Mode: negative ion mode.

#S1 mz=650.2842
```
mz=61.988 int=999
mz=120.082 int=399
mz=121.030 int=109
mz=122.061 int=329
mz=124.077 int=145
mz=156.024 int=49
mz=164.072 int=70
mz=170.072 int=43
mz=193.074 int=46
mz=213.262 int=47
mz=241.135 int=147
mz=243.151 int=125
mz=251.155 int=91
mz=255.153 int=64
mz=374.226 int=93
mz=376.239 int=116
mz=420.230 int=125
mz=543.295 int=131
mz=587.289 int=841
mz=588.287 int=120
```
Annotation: No confident formula. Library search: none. RT 573 s. Energy setting: 30.

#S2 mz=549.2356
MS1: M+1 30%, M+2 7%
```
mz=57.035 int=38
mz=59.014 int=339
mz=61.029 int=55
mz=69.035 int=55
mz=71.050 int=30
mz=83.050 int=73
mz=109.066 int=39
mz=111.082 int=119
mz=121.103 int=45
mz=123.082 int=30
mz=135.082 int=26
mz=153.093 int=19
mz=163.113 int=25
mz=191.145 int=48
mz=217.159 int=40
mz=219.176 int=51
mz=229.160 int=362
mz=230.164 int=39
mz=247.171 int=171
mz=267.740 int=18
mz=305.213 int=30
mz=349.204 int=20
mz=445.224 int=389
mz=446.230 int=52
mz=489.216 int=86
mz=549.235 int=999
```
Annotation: No confident formula. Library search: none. RT 577 s. Energy setting: 30.

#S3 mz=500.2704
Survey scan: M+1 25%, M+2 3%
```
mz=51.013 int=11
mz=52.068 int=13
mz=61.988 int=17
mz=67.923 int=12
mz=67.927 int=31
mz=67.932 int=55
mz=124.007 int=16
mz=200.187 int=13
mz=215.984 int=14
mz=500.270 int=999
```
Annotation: Ion formula probably C25H42NO7S-. This scan alone may not settle the call. RT 559 s. Energy setting: 30.

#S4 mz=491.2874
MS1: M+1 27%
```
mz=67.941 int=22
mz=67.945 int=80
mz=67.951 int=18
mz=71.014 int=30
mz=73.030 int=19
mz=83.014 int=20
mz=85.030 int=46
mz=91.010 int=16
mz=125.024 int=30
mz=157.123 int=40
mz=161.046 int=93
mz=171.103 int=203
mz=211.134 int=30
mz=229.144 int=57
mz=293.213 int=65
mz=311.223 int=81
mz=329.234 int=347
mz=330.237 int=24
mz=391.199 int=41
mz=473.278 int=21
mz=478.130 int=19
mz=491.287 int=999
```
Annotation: Ion formula probably C24H43O10-. This scan alone may not settle the call. (p = 0.90). RT 586 s. Energy setting: 30.
Fragment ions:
  491.287 = C24H43O10- precursor
  329.234 = C18H33O5-
  311.223 = C18H31O4-
  293.213 = C18H29O3-
  229.144 = C12H21O4-
  211.134 = C12H19O3-
  171.103 = C9H15O3-
  161.046 = C6H9O5-
  157.123 = C9H17O2-
  125.024 = C6H5O3-
  85.030 = C4H5O2-
  83.014 = C4H3O2-
  73.030 = C3H5O2-
  71.014 = C3H3O2-

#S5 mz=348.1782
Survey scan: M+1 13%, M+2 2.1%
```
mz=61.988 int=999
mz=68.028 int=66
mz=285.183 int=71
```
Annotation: Ion formula probably C14H26N3O7-. (p = 0.51). RT 588 s. Energy setting: 30.

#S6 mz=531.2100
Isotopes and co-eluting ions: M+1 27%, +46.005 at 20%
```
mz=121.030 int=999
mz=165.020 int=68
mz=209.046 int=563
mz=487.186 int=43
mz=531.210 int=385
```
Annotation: Ion C24H35O13-, likely [M-H]- of C24H36O13; structure open. Class: Benzene and substituted derivatives. (p = 0.82). RT 554 s. Energy setting: 30.
Fragment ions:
  531.210 = C24H35O13- precursor
  209.046 = C10H9O5-
  165.020 = C8H5O4-
  121.030 = C7H5O2-
Structure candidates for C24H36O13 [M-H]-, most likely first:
  O=C(O)COCCOCCOCCOCCOCCOCCOC(=O)c1ccc(C(=O)OCCO)cc1 (in silico) 0.07
  O=C(O)COCCOCCOCCOCCOCCOCCOCCOC(=O)c1ccc(C(=O)O)cc1 (in silico) 0.03
  not listed 0.90

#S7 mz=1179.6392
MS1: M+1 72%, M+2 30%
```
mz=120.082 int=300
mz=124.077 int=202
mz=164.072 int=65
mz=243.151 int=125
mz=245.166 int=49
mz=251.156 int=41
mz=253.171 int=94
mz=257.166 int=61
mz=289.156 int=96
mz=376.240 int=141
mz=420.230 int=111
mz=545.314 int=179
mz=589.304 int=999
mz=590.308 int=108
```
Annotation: No confident formula. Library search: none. RT 569 s. Energy setting: 30.

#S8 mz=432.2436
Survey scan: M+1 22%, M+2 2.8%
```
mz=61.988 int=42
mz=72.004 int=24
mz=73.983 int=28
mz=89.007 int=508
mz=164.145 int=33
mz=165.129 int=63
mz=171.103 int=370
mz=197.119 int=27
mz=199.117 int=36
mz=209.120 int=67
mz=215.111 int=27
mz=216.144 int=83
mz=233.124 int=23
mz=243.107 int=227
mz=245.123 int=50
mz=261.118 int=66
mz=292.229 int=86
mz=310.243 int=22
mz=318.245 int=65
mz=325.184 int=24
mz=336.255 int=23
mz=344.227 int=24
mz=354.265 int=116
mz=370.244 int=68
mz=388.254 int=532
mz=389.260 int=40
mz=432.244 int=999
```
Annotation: Mass differences fit CO2 to 388.254. Tentative formulas, best first: C21H38NO6S- 0.24. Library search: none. RT 566 s. Energy setting: 30.

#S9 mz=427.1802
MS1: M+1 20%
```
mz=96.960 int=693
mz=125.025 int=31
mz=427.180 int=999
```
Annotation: Ion formula probably C21H31O7S-. (p = 0.57). RT 570 s. Energy setting: 30.
Fragment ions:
  427.180 = C21H31O7S- precursor
  125.025 = C6H5O3-
  96.960 = HO4S-
Structure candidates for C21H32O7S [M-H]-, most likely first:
  CC12CCC(=O)C=C1CCC1C2CCC2(C)C1CCC2(O)C(C)(O)OS(=O)(=O)O 0.36
  not listed 0.64

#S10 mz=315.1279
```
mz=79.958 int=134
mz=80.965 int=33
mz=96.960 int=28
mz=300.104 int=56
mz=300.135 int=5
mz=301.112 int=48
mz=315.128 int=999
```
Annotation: Tentative formulas, best first: C15H23O5S- 0.53. Top candidate: [M-H]- of C15H24O5S. If C15H23O5S-: fragments: 301.112 C14H21O5S-, 96.960 HO4S-, 80.965 HO3S-. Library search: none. RT 577 s. Energy setting: 30.

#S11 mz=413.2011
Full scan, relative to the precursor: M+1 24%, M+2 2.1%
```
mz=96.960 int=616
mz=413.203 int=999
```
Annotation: Tentative formulas, best first: C21H33O6S- 0.81. Top candidate: [M-H]- of C21H34O6S. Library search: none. RT 590 s. Energy setting: 30.

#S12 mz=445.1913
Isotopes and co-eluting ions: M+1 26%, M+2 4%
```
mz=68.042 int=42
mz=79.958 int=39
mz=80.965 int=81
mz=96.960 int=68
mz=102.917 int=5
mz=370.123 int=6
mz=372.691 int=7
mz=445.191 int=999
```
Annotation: Ion C21H33O8S-, likely [M-H]- of C21H34O8S; structure open. (p = 0.79). RT 555 s. Energy setting: 30.
Fragment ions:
  445.191 = C21H33O8S- precursor
  96.960 = HO4S-
  80.965 = HO3S-

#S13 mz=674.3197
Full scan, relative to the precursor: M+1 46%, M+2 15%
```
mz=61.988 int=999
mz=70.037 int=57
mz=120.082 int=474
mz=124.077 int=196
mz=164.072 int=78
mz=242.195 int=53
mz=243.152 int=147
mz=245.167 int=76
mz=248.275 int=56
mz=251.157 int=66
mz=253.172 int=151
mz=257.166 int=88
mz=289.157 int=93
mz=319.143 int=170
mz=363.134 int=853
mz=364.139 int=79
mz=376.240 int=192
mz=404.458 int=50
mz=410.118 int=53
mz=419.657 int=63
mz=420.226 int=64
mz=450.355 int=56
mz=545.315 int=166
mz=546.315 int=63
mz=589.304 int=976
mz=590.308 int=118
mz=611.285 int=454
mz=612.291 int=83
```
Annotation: No confident formula. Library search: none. RT 570 s. Energy setting: 30.

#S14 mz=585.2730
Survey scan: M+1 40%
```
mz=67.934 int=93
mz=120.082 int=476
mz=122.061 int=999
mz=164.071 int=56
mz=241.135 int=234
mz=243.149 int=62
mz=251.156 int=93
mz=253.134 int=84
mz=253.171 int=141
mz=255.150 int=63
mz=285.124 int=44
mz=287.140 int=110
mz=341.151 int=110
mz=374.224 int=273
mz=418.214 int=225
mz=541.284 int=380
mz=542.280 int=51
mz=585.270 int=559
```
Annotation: Ion C33H37N4O6-, likely [M-H]- of C33H38N4O6; structure open. Class: Tetrapyrroles and derivatives. (p = 0.71). RT 576 s. Energy setting: 30.
Fragment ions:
  585.270 = C33H37N4O6- precursor
  541.284 = C32H37N4O4- (CO2 lost)
  418.214 = C25H28N3O3-
  374.224 = C24H28N3O-
  341.151 = C19H21N2O4-
  287.140 = C16H19N2O3-
  285.124 = C16H17N2O3-
  255.150 = C16H19N2O-
  253.171 = C17H21N2-
  253.134 = C16H17N2O-
  251.156 = C17H19N2-
  243.149 = C15H19N2O-
  241.135 = C15H17N2O-
  164.071 = C9H10NO2-
  122.061 = C7H8NO-
  120.082 = C8H10N-
Structure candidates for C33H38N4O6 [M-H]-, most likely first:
  CC=C1C(=Cc2[nH]c(C=c3[nH]c(=CC4=NC(=O)C(CC)=C4C)c(C)c3CCC(=O)O)c(CCC(=O)O)c2C)N=C(O)C1C 0.15
  C=CC1=C(C)C(Cc2[nH]c(C=c3[nH]c(=CC4=NC(=O)C(C)C4=CC)c(C)c3CCC(=O)O)c(CCC(=O)O)c2C)NC1=O 0.10
  irinotecan, CCc1c2c(nc3ccc(OC(=O)N4CCC(N5CCCCC5)CC4)cc13)-c1cc3c(c(=O)n1C2)COC(=O)C3(O)CC 0.09
  not listed 0.66

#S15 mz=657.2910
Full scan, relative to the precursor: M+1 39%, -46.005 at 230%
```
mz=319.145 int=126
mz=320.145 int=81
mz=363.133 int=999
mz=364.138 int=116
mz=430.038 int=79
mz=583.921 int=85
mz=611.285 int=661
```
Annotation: Mass differences fit CH2O2 to 611.285. Tentative formulas, best first: C27H49N2O14S- 0.11. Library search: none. RT 570 s. Energy setting: 30.

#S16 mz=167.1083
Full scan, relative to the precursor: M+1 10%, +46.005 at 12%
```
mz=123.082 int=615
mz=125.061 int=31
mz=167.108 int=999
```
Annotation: Ion C10H15O2-, likely [M-H]- of C10H16O2; structure open. (p = 0.71). RT 556 s. Energy setting: 30.
Fragment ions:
  167.108 = C10H15O2- precursor
  125.061 = C7H9O2- (C3H6 lost)
  123.082 = C8H11O- (C2H4O lost)
Structure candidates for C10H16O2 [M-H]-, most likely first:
  1,2,5,6-Tetrahydrocuminic acid, CC(C)C1=CCC(C(=O)O)CC1 0.11
  not listed 0.89

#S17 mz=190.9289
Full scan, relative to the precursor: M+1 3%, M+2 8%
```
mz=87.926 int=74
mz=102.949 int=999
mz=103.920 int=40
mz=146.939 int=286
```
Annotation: Likely inorganic or metal-containing ion. (p = 0.80). RT 553 s. Energy setting: 30.

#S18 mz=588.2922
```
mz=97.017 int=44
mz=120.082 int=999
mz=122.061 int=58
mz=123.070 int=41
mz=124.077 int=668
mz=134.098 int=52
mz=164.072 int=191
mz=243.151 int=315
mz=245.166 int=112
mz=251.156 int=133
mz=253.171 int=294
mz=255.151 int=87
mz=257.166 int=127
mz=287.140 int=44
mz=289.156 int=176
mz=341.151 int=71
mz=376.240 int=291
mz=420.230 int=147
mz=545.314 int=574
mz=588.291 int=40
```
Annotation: Ion C33H39N4O6-, likely [M-H]- of C33H40N4O6; structure open. Class: Tetrapyrroles and derivatives. What was isolated is the M+1 isotope of that ion. (p = 0.87). RT 569 s. Energy setting: 30.

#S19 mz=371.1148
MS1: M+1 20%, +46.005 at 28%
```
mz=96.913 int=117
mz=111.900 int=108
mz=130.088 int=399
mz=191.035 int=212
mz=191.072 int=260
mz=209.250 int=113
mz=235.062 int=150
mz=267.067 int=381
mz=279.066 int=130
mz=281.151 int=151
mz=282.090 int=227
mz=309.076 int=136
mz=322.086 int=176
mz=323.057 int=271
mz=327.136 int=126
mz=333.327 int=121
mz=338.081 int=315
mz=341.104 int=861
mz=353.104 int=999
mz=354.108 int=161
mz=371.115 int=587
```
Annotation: Ion formula probably C20H19O7-. (p = 0.70). RT 557 s. Energy setting: 30.
Fragment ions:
  371.115 = C20H19O7- precursor
  353.104 = C20H17O6- (H2O lost)
  341.104 = C19H17O6- (CH2O lost)
  309.076 = C18H13O5- (C2H6O2 lost)
  282.090 = C17H14O4-•
  279.066 = C17H11O4- (C3H8O3 lost)
  267.067 = C16H11O4-
  191.072 = C11H11O3-
  191.035 = C10H7O4-

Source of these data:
Mass spectrometer: Thermo Scientific Q Exactive Plus
